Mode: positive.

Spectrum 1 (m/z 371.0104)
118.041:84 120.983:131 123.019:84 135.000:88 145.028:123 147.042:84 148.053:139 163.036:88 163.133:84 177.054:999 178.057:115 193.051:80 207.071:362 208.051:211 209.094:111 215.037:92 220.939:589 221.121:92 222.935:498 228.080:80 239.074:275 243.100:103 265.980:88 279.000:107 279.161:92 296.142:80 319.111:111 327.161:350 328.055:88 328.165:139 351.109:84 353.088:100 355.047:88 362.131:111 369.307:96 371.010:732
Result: Small ions: 163.133 C8H19O3+, 123.019 C5H3N2O2+. Formula: undetermined. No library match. It comes off at 196 s.

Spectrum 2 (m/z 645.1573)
85.028:234[C4H5O2+] 129.055:193[C6H9O3+] 147.065:217[C6H11O4+] 175.039:50[C10H7O3+] 177.056:219[C10H9O3+] 186.979:190[C7H4ClO4+] 188.979:48 207.065:479[C11H11O4+] 228.992:33 317.068:44 329.086:68[C14H17O9+] 337.046:999 338.049:173 339.045:215 340.043:48 351.101:38 369.119:86[C17H21O9+] 370.123:31 483.108:31
Result: Likely formula C28H33ClO15 ([M+H]+, ion C28H34ClO15+). It comes off at 180 s.

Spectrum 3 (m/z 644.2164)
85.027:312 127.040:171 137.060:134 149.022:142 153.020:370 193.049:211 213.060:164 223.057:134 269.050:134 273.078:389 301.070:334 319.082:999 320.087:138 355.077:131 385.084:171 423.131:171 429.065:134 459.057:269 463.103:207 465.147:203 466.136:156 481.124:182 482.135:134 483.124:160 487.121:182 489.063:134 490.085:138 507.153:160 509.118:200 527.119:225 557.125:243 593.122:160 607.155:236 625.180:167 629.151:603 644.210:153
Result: Small ions: 137.060 C8H9O2+, 127.040 C6H7O3+. Formula: undetermined. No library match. It comes off at 120 s.

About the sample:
Source: Citrus sinensis
Mass spectrometer: maXis 4G
Preparation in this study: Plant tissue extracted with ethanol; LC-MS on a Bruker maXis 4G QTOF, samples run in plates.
This injection: genotype: rootstock: Swingle; material: Leaf; hlb disease rating: 2.5; health: Unclassified; strain: Valencia
Study: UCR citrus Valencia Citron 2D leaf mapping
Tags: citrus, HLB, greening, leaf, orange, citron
